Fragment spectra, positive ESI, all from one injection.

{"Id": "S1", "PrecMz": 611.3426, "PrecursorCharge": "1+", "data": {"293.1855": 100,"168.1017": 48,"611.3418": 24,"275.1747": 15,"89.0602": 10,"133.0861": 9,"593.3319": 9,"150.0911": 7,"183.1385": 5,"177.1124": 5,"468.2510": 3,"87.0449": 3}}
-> Fragments with one fitting formula: 133.0861 C6H13O3+, 89.0602 C4H9O2+. No formula scored well. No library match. tR 293 s.

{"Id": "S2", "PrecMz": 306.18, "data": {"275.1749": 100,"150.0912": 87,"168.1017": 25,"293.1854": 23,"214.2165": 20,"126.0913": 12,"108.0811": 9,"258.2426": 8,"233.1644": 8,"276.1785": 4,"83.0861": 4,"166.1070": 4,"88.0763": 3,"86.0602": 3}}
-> Fragments with one fitting formula: 126.0913 C7H12NO+, 108.0811 C7H10N+. No formula scored well. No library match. tR 288 s.

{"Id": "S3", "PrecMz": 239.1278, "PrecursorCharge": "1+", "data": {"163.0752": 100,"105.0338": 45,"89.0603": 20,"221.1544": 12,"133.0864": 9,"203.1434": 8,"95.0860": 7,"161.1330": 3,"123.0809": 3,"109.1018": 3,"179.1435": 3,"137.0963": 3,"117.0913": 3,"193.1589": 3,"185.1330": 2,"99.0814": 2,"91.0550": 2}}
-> Fragments with one fitting formula: 133.0864 C6H13O3+, 95.0860 C7H11+, 89.0603 C4H9O2+. No formula scored well. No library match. tR 292 s.

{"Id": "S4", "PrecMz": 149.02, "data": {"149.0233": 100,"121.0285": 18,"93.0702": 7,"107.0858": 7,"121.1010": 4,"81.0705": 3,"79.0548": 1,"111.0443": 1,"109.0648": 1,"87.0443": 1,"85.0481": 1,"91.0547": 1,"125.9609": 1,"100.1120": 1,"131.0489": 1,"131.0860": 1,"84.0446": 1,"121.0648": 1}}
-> No formula scored well. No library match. tR 288 s.

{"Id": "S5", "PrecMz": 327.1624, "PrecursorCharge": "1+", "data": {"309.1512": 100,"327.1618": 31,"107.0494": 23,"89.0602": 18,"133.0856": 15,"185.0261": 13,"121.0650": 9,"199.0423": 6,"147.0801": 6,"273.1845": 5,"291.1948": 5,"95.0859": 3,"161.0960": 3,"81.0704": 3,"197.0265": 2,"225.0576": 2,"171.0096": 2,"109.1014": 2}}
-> Fragments with one fitting formula: 121.0650 C8H9O+, 107.0494 C7H7O+, 89.0602 C4H9O2+. No formula scored well. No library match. tR 293 s.

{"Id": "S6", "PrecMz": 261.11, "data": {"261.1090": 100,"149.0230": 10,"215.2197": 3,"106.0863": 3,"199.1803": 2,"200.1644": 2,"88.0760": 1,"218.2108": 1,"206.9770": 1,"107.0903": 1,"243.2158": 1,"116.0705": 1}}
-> Fragments with one fitting formula: 116.0705 C5H10NO2+, 106.0863 C4H12NO2+, 88.0760 C4H10NO+. No formula scored well. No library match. tR 291 s.

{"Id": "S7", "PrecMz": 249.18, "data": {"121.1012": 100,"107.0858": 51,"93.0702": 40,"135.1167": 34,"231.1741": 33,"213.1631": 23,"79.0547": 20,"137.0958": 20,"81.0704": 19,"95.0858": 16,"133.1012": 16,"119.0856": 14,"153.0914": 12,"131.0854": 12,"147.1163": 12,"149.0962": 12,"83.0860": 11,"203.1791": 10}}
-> Fragments with one fitting formula: 83.0860 C6H11+. No formula scored well. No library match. tR 288 s.

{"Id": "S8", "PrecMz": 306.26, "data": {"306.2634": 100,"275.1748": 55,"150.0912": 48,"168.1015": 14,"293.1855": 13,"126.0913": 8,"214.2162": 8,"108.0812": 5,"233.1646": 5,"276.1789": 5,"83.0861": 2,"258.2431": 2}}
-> No formula scored well. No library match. tR 290 s.

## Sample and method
Organism: Homo sapiens
Acquired on: Q Exactive
Run details: material: feces; method: Q Exactive
Project: AMG SeedGrant
Tags: fecal, American gut, uk gut
